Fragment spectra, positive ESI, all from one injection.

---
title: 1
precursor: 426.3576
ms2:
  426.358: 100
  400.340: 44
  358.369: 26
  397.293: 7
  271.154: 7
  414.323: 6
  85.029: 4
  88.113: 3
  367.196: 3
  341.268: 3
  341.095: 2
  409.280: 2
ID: Tentative composition C25H48NO4+. This ion alone may not settle the call. RT = 1.5 min

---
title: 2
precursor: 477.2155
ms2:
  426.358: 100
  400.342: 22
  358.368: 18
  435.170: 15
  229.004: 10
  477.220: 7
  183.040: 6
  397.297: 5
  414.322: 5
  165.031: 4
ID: Tentative composition C22H39O7P2+. This scan alone may not settle the call. Some main peaks are unassigned, so the spectrum may be mixed. RT = 1.5 min

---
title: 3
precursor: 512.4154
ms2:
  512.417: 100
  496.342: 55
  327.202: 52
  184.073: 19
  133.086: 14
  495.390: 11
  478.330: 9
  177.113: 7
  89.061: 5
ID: Losses from the precursor: NH3 to 495.390. Small ions: 89.061 C4H9O2+. RT = 1.6 min

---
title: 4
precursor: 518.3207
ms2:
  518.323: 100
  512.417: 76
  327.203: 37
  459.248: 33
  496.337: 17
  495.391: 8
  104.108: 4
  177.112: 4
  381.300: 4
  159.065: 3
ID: Composition C24H50NNaO7P+; not identified further. RT = 1.6 min

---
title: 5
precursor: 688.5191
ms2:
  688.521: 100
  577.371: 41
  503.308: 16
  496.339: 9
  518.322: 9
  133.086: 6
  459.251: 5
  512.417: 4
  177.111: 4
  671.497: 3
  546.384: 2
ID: Tentative composition C34H74NO12+. RT = 1.6 min

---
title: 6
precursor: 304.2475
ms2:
  199.169: 100  # C12H23O2+
  111.118: 64  # C8H15+
  287.225: 53
  69.073: 47
  273.207: 31  # C15H29O4+
  287.138: 14
  113.061: 13  # C6H9O2+
  304.248: 12  # precursor
  55.057: 12
  137.130: 9
  59.063: 6
  150.114: 6
  145.098: 6
  287.204: 5
  237.229: 5
  149.132: 5  # C11H17+
  145.120: 5
  255.236: 4
ID: Likely 2,2,4-Trimethyl-1,3-pentadienol diisobutyrate, CC(C)C(=O)OCC(C)(C)C(OC(=O)C(C)C)C(C)C (C16H30O4, [M+NH4]+). This scan alone may not settle the call. (p = 0.83). RT = 1.6 min.
Possible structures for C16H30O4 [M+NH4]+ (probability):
- 2,2,4-Trimethyl-1,3-pentadienol diisobutyrate, CC(C)C(=O)OCC(C)(C)C(OC(=O)C(C)C)C(C)C, p=0.83
- other, p=0.17

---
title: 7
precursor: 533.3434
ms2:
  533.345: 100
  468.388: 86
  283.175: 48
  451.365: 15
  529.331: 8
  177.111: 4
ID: Tentative composition C26H54KO8+. This ion alone may not settle the call. RT = 1.6 min

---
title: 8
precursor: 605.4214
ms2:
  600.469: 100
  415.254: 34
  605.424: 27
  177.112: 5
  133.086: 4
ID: Composition C30H62NaO10+; not identified further. This ion alone may not settle the call. Some main peaks are unassigned, so the spectrum may be mixed. RT = 1.6 min

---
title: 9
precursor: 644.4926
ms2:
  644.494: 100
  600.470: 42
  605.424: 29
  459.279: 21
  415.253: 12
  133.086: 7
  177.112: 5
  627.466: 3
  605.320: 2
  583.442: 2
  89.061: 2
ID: Ion C32H70NO11+, likely [M+NH4]+ of C32H66O11; structure open. RT = 1.6 min

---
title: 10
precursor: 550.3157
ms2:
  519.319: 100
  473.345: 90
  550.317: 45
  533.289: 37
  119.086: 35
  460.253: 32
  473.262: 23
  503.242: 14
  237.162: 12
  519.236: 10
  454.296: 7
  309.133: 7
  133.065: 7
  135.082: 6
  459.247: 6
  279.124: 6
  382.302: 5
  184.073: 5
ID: Losses from the precursor: NH3 to 533.289. Small ions: 135.082 C9H11O+, 119.086 C9H11+. RT = 1.6 min

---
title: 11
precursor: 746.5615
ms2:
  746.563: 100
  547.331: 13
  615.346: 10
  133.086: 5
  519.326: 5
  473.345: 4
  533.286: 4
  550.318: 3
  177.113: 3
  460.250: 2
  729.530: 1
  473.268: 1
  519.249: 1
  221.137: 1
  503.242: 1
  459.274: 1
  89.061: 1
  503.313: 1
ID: Tentative composition C37H80NO13+. This scan alone may not settle the call. RT = 1.7 min

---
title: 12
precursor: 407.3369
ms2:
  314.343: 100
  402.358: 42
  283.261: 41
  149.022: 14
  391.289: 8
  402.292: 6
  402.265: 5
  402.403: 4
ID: Tentative composition C22H47O6+. This scan alone may not settle the call. Some main peaks are unassigned, so the spectrum may be mixed. RT = 1.7 min

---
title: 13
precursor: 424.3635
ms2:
  239.149: 100  # C10H23O6+
  424.364: 65  # precursor
  407.337: 43  # C22H47O6+
  133.086: 25
  314.341: 13  # C20H44NO+
  89.061: 11
  177.112: 7
  402.359: 6
  283.264: 4
ID: [M+NH4]+ of C22H46O6; probably Laureth-5, CCCCCCCCCCCCOCCOCCOCCOCCOCCO or a near isomer. (p = 0.77). RT = 1.7 min.
Possible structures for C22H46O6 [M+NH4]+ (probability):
- Laureth-5, CCCCCCCCCCCCOCCOCCOCCOCCOCCO, p=0.77
- CCCCCCCCCCC(C)OCCOCCOCCOCCOCCO, p=0.04
- other, p=0.19

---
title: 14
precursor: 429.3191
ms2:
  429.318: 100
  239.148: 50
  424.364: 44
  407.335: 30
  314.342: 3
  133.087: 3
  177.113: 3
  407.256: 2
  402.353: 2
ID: Composition C22H46NaO6+; not identified further. This ion alone may not settle the call. RT = 1.7 min

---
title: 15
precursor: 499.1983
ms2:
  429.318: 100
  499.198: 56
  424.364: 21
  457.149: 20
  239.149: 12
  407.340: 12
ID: Tentative composition C22H38NaO7P2+. This ion alone may not settle the call. Some main peaks are unassigned, so the spectrum may be mixed. RT = 1.7 min

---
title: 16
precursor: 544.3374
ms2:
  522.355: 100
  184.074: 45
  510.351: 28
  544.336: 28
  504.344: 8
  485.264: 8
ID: Composition C26H52NNaO7P+; not identified further. Some main peaks are unassigned, so the spectrum may be mixed. RT = 1.7 min

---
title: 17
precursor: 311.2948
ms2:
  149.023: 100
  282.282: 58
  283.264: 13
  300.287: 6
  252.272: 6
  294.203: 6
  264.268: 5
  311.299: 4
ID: Tentative composition C20H39O2+. This scan alone may not settle the call. Some main peaks are unassigned, so the spectrum may be mixed. RT = 1.7 min

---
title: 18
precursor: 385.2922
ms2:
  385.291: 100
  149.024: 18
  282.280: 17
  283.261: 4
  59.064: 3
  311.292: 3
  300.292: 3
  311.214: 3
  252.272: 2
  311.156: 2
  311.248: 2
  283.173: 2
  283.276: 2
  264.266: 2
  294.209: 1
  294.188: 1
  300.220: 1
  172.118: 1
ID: Tentative composition C20H42NaO5+. This scan alone may not settle the call. RT = 1.7 min

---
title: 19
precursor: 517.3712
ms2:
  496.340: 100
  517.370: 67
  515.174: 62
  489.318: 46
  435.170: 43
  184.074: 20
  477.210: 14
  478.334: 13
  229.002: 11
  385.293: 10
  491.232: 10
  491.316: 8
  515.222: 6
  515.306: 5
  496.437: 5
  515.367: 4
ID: Composition C26H54NaO8+; not identified further. This ion alone may not settle the call. Some main peaks are unassigned, so the spectrum may be mixed. RT = 1.7 min

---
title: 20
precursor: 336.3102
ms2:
  151.097: 100  # C6H15O4+
  89.061: 13
  336.314: 12  # precursor
  319.286: 11  # C18H39O4+
  133.087: 7
  303.148: 6
  228.233: 6
ID: [M+NH4]+ of C18H38O4; a weak lead is Triethylene Glycol Monododecyl Ether, CCCCCCCCCCCCOCCOCCOCCO or something close to it. (p = 0.69). RT = 1.8 min.
Possible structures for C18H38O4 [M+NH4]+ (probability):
- Triethylene Glycol Monododecyl Ether, CCCCCCCCCCCCOCCOCCOCCO, p=0.69
- 2-[2-[2-(10-methylundecoxy)ethoxy]ethoxy]ethanol, CC(C)CCCCCCCCCOCCOCCOCCO, p=0.06
- 2-[2-[2-(3-methylundecoxy)ethoxy]ethoxy]ethanol, CCCCCCCCC(C)CCOCCOCCOCCO, p=0.05
- 2-[2-[2-(9-methylundecoxy)ethoxy]ethoxy]ethanol, CCC(C)CCCCCCCCOCCOCCOCCO, p=0.04
- 2-[2-[2-(5-methylundecoxy)ethoxy]ethoxy]ethanol, CCCCCCC(C)CCCCOCCOCCOCCO, p=0.03
- other, p=0.13

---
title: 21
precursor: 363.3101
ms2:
  151.097: 100  # C6H15O4+
  319.288: 28
  336.312: 13
  303.149: 9
  195.126: 9
  228.233: 7
  133.087: 7
ID: [M+H]+ of C20H42O5; a weak lead is 3,6,9,12-Tetraoxatetracosan-1-ol, CCCCCCCCCCCCOCCOCCOCCOCCO or something close to it. This scan alone may not settle the call. (p = 0.55). RT = 1.8 min.
Possible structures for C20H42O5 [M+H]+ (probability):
- 3,6,9,12-Tetraoxatetracosan-1-ol, CCCCCCCCCCCCOCCOCCOCCOCCO, p=0.32
- 2-[2-[2-(2-dodecan-2-yloxyethoxy)ethoxy]ethoxy]ethanol, CCCCCCCCCCC(C)OCCOCCOCCOCCO, p=0.05
- other, p=0.63

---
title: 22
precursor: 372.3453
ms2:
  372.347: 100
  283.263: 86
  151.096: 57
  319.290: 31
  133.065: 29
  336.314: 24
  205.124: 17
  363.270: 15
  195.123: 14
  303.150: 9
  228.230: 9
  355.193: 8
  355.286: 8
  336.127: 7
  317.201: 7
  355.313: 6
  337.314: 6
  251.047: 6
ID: Tentative composition C22H46NO3+. This scan alone may not settle the call. RT = 1.8 min

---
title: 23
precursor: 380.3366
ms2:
  195.123: 100  # C8H19O5+
  363.311: 56  # C20H43O5+
  380.338: 26  # precursor
  133.086: 20
  283.264: 17  # C18H35O2+
  372.346: 16
  89.061: 12
  177.112: 6
  102.129: 6
  151.097: 5  # C6H15O4+
ID: [M+NH4]+ of C20H42O5; probably 3,6,9,12-Tetraoxatetracosan-1-ol, CCCCCCCCCCCCOCCOCCOCCOCCO or a near isomer. (p = 0.78). RT = 1.8 min.
Possible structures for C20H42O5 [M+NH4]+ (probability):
- 3,6,9,12-Tetraoxatetracosan-1-ol, CCCCCCCCCCCCOCCOCCOCCOCCO, p=0.78
- 2-[2-[2-[2-(3-methylundecoxy)ethoxy]ethoxy]ethoxy]ethanol, CCCCCCCCC(C)CCOCCOCCOCCOCCO, p=0.04
- other, p=0.18

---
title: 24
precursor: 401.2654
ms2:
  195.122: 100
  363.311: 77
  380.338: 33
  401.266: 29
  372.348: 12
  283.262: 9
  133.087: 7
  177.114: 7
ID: Tentative composition C20H42KO5+. This ion alone may not settle the call. RT = 1.8 min

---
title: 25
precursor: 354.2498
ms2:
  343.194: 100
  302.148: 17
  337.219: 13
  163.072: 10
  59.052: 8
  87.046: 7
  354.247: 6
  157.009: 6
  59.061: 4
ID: Tentative composition C16H36NO7+. The call may need more than this one scan. Some main peaks are unassigned, so the spectrum may be mixed. RT = 1.8 min

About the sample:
Organism: Mus musculus
Sample metadata: material: retinal tissue; method: QTOF positive mode; time: 1 year old; sex: female
Dataset: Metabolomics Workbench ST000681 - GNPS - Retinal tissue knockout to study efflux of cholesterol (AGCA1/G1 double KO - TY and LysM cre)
